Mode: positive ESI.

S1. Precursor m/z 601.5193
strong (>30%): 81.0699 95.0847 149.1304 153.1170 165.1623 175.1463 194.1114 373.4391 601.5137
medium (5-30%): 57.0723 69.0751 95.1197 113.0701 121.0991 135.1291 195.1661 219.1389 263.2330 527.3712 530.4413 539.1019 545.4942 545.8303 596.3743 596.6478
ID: Low-mass fragments fit 113.0701 C5H9N2O+, 95.0847 C7H11+, 81.0699 C6H9+. Eluted at 274 s.

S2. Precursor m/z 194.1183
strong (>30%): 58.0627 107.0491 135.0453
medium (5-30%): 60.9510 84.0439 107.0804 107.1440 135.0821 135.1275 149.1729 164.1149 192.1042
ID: Tentative composition C11H16NO2+. The call may need more than this one scan. Eluted at 277 s.

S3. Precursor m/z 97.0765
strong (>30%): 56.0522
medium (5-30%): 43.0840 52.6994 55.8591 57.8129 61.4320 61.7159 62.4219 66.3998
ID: Composition C5H9N2+; not identified further. A better scan would help confirm this. Some main peaks are unassigned, so the spectrum may be mixed. Eluted at 281 s.

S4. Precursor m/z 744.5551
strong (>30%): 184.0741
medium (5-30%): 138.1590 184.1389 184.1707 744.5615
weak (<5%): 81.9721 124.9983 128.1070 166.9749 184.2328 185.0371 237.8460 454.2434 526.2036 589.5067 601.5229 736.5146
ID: Composition C41H79NO8P+; not identified further. Eluted at 289 s.

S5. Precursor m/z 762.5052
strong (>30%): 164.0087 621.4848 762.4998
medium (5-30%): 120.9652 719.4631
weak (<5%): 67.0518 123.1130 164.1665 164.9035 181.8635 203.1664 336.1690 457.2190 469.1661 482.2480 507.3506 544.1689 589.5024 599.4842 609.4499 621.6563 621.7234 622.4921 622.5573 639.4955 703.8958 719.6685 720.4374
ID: Ion C41H74NNaO8P+, likely [M+Na]+ of C41H74NO8P; structure open. Eluted at 292 s.
Fragment ions: 762.4998 C41H74NNaO8P+ (precursor) | 719.4631 C39H69NaO8P+ (C2H5N lost) | 164.0087 C2H8NNaO4P+

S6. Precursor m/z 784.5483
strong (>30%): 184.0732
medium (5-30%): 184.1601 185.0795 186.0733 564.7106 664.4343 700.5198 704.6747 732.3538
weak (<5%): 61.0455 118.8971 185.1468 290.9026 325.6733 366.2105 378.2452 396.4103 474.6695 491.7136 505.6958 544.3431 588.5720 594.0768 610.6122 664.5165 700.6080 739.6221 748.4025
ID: Tentative composition C43H79NO9P+. Eluted at 293 s.
Fragment ions: 588.5720 C39H74NO2+ | 184.0732 C5H15NO4P+

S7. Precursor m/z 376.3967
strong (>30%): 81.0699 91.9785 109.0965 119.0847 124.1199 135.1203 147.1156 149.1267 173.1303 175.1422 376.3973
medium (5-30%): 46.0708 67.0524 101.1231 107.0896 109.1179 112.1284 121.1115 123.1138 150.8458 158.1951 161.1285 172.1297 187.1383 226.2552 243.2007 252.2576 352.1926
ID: Low-mass fragments fit 161.1285 C7H17N2O2+, 119.0847 C9H11+, 81.0699 C6H9+. Eluted at 294 s.

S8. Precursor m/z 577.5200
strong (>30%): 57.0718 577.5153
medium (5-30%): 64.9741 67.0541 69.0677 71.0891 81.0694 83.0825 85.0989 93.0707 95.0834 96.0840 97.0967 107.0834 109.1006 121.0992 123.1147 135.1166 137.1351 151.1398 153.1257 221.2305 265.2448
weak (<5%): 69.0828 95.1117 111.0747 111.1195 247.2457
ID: Composition C37H69O4+; not identified further. Eluted at 296 s.

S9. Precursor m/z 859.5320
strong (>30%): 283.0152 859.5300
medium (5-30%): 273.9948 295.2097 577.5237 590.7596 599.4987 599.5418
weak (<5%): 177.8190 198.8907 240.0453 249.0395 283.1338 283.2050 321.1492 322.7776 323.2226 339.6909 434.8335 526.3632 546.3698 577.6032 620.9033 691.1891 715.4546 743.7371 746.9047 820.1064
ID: Tentative composition C43H81NaO13P+. A better scan would help confirm this. Eluted at 296 s.
Fragment ions: 859.5300 C43H81NaO13P+ (precursor) | 599.4987 C37H68NaO4+ | 295.2097 C14H31O6+

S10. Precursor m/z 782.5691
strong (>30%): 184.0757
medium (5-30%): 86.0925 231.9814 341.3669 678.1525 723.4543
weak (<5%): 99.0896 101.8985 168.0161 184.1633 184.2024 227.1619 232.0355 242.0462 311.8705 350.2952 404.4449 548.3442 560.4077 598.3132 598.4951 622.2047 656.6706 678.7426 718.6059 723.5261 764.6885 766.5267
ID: Ion C44H81NO8P+, likely [M+H]+ of C44H80NO8P; structure open. Eluted at 302 s.
Fragment ions: 184.0757 C12H10NO+

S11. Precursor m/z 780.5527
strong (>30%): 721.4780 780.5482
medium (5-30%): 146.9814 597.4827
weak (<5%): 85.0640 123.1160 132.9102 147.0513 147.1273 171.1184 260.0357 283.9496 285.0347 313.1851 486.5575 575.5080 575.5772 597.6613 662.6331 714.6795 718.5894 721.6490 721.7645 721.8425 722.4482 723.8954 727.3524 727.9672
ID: Ion C42H80NNaO8P+, likely [M+Na]+ of C42H80NO8P; structure open. Eluted at 305 s.
Fragment ions: 780.5482 C42H80NNaO8P+ (precursor) | 721.4780 C39H71NaO8P+ (C3H9N lost) | 146.9814 C2H5NaO4P+ | 123.1160 C9H15+

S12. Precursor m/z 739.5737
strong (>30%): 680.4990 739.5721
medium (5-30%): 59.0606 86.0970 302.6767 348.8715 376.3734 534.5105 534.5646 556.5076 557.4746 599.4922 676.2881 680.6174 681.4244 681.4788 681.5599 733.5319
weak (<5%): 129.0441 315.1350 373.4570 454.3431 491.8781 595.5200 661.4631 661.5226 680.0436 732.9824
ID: Probably SM 35:1;O2, C40H81N2O6P, as [M+Na]+. Eluted at 308 s.
Fragment ions: 739.5721 C40H81N2NaO6P+ (precursor) | 680.4990 C37H72NNaO6P+ (C3H9N lost) | 86.0970 C5H12N+ | 59.0606 C2H7N2+

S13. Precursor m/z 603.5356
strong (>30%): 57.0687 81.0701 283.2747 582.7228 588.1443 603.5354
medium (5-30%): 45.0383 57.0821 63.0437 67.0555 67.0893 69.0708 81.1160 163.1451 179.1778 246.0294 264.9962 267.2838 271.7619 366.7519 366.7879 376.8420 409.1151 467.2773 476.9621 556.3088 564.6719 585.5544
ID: Tentative composition C39H71O4+. Eluted at 308 s.

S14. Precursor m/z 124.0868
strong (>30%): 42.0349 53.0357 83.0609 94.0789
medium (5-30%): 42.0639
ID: Tentative composition C6H10N3+. Eluted at 311 s.

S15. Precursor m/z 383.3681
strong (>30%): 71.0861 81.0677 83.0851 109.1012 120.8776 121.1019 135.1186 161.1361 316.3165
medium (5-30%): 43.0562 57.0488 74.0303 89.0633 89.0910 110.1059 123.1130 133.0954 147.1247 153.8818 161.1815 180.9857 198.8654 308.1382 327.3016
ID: Low-mass fragments fit 109.1012 C8H13+, 83.0851 C6H11+, 71.0861 C5H11+. Eluted at 311 s.

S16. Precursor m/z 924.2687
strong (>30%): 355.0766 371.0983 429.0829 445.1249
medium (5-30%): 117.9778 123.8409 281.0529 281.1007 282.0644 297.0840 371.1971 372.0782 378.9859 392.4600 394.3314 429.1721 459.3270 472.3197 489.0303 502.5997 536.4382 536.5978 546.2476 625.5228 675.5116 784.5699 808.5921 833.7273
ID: Reads as siloxane background ion. A better scan would help confirm this. Eluted at 312 s.

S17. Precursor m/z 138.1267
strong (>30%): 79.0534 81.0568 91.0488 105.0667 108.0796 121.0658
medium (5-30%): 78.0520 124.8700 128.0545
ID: Neutral losses: C3H9N to 79.0534. Low-mass fragments fit 79.0534 C6H7+. Eluted at 313 s.

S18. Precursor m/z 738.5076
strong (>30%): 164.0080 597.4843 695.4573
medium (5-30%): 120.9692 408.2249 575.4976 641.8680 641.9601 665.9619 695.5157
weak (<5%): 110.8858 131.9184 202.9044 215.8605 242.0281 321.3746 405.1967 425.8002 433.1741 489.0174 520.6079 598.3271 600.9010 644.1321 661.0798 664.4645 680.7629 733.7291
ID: Probably PE 34:2, C39H74NO8P, as [M+Na]+. Eluted at 316 s.
Fragment ions: 575.4976 C35H68NaO4+ | 408.2249 C20H36NNaO4P+ | 164.0080 C2H8NNaO4P+ | 120.9692 C2H2O4P+

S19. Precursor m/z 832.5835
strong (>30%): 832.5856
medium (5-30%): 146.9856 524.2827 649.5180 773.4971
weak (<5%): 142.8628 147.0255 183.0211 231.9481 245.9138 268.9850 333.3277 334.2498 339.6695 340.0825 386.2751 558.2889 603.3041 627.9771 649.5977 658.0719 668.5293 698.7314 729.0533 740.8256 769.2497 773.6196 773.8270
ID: Tentatively the lipid PC 38:4 (C46H84NO8P, [M+Na]+). Eluted at 316 s.
Fragment ions: 832.5856 C46H84NNaO8P+ (precursor) | 268.9850 C10H6O7P+ | 183.0211 C8H8O3P+ | 147.0255 C3H8NaO5+

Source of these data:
Organism: Arabidopsis thaliana
Genotype: transgenic line 133 (introduced gene)
Method: Q-TOF positive MS/MS
Study: Metabolomics Workbench ST000320 - GNPS - Single treatment gene impact on Arabidopsis metabolites
